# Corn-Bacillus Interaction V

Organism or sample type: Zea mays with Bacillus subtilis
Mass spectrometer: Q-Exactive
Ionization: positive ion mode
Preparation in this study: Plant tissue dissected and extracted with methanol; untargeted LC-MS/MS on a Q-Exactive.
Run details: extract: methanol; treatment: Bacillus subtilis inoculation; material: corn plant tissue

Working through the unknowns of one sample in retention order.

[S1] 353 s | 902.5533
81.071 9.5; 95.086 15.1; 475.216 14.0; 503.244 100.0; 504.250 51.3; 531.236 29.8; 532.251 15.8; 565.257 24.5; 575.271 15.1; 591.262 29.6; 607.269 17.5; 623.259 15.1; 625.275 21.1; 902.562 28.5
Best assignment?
Tentative composition C55H73N4O7+. The selected precursor is its M+1 isotope peak. (p = 0.63)

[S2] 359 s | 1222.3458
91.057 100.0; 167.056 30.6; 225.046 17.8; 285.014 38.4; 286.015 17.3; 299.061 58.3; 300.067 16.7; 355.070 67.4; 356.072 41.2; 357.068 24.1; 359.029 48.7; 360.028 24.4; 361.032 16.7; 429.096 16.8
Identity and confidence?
Likely siloxane background ion. (p = 0.95)

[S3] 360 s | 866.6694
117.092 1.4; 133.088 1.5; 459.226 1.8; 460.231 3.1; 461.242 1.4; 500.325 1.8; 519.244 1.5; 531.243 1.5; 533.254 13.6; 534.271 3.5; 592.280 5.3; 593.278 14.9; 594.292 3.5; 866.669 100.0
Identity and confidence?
Composition C48H93NNaO10+; not identified further. This ion alone may not settle the call.

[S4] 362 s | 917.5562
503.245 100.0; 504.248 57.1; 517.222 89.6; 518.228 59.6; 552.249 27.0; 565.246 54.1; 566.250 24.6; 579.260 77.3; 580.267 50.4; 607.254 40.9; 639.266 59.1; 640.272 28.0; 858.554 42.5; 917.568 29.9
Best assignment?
No confident match or formula.

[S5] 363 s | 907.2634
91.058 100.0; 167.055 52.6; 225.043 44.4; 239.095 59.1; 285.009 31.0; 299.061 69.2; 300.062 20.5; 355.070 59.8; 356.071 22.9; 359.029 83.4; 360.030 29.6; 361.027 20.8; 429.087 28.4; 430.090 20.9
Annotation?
Likely siloxane background ion. (p = 0.95)

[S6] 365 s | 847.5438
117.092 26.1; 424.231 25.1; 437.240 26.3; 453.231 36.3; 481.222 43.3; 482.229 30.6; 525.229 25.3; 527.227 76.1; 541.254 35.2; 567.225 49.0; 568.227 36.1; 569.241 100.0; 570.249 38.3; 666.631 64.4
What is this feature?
No annotation.

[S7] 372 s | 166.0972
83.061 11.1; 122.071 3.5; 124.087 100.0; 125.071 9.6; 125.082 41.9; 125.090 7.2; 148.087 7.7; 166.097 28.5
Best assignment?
C8H12N3O+; most likely C8H11N3O as [M+H]+. No structure assigned. (p = 0.89).
Peaks:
  83.061 C4H7N2+
  124.087 C6H10N3+
  125.071 C6H9N2O+
  148.087 C8H10N3+
  166.097 C8H12N3O+ precursor
Chance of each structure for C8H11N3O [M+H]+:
  0.09 N-(2,5-dimethylpyrimidin-4-yl)acetamide, CC(=O)Nc1nc(C)ncc1C (in silico)
  0.04 CC(=O)Nc1cnc(C)nc1C (in silico)
  0.04 CC(=O)Nc1nc(C)cnc1C (in silico)
  0.83 none of these

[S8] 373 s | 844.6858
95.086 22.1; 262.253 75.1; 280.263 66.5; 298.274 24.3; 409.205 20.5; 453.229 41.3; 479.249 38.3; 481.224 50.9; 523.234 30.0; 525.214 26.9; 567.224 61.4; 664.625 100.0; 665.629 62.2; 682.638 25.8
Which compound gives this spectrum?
Likely the lipid HexCer 42:1;O4 (C48H93NO10, [M+H]+). (p = 0.75).
Peaks:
  95.086 C7H11+
  262.253 C18H32N+
  280.263 C18H34NO+
  298.274 C18H36NO2+
  664.625 C42H82NO4+
  682.638 C42H84NO5+

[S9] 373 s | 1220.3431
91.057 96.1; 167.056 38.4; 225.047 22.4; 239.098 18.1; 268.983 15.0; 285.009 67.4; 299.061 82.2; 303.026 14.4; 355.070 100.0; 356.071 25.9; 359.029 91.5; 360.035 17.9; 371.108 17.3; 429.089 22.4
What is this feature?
Likely siloxane background ion. (p = 0.95)

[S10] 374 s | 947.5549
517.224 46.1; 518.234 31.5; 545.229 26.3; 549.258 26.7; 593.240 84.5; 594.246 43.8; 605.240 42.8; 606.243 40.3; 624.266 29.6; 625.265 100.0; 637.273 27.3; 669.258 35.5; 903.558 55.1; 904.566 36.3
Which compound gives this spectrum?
Unknown.

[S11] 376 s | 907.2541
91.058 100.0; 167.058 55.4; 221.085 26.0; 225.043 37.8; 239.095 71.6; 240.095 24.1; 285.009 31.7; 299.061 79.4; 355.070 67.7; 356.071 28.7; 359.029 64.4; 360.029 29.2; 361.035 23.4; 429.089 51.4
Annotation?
Likely siloxane background ion. (p = 0.95)

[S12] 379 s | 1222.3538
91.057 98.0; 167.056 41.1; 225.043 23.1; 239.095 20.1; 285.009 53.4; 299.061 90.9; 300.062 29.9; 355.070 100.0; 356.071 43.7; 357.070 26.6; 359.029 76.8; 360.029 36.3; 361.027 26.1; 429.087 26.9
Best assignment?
Likely siloxane background ion. (p = 0.95)

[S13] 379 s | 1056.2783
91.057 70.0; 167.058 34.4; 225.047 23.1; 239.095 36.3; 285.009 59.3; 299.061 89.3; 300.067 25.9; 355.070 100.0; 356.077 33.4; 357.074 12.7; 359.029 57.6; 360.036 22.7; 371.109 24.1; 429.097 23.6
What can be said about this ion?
Likely siloxane background ion. (p = 0.95)

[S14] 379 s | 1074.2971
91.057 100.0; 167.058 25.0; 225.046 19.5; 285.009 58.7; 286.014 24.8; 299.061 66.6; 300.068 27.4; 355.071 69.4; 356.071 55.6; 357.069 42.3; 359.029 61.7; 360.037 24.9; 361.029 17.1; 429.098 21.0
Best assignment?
Likely siloxane background ion. (p = 0.95)

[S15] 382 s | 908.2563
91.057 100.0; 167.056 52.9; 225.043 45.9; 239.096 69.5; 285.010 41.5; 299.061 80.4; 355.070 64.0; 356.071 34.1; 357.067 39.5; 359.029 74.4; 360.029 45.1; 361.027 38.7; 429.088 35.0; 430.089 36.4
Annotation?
Likely siloxane background ion. (p = 0.95)

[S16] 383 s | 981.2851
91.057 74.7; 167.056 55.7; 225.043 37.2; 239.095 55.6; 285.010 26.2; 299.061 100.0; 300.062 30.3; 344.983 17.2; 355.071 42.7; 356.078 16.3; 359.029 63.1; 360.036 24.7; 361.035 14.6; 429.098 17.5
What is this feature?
Likely siloxane background ion. (p = 0.95)

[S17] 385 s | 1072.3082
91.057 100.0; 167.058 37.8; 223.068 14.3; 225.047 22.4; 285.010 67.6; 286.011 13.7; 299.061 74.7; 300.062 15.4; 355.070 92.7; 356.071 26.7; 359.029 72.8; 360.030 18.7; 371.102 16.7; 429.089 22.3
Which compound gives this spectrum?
Likely siloxane background ion. (p = 0.95)

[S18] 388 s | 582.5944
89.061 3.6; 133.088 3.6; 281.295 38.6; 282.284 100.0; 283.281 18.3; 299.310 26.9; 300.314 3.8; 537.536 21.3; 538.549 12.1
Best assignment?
Tentative composition C36H76N3O2+. Some main peaks are unassigned, so the spectrum may be mixed.

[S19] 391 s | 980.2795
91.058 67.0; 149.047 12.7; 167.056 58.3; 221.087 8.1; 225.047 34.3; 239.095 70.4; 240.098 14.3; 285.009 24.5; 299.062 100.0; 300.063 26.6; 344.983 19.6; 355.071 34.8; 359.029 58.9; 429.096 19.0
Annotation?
Likely siloxane background ion. (p = 0.95)

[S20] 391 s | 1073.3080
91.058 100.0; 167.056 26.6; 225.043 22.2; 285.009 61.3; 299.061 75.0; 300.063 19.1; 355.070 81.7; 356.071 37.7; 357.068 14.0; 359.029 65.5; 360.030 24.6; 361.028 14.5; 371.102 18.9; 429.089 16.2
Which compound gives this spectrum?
Likely siloxane background ion. (p = 0.95)

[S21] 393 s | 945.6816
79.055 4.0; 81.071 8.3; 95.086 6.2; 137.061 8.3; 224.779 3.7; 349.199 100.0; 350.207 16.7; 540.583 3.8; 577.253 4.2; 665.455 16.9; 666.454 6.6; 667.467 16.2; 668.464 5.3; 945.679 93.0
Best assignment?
Unknown.

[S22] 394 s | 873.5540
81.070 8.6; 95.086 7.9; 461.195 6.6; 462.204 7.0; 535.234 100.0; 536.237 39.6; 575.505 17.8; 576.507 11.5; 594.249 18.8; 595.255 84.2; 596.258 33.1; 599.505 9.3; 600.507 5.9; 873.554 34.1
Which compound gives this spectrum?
No confident match or formula.

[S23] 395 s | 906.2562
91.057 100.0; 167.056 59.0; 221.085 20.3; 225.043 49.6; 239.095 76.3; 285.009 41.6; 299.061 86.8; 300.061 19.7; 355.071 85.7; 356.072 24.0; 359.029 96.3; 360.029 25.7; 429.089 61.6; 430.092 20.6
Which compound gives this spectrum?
Likely siloxane background ion. (p = 0.95)

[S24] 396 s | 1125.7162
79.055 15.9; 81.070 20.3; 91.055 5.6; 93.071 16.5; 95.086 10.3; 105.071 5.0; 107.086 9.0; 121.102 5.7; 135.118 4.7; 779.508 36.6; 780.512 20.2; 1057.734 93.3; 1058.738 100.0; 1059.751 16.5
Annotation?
Unknown.

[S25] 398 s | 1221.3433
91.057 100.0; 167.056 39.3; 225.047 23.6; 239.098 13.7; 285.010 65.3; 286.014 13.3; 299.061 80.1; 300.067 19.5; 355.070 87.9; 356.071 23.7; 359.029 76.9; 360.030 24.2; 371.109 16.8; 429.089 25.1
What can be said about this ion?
Likely siloxane background ion. (p = 0.95)

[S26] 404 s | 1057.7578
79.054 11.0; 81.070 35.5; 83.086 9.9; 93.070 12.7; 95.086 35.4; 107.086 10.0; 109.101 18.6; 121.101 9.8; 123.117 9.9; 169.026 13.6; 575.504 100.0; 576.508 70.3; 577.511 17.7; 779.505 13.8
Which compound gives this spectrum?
Not annotated.

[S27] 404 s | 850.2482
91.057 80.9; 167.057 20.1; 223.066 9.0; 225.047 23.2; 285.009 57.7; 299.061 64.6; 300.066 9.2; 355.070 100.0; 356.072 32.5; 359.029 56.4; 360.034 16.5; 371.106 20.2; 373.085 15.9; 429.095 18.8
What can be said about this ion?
Likely siloxane background ion. (p = 0.95)

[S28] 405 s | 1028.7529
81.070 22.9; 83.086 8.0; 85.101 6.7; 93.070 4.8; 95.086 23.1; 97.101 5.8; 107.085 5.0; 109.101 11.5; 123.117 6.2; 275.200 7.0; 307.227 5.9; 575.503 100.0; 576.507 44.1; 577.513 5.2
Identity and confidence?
Unassigned.

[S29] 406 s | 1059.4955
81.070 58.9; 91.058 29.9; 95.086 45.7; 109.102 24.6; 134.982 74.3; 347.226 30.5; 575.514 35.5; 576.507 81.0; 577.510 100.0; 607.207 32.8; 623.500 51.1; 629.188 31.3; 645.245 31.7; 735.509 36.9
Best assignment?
Tentative composition C56H76NaO18+.
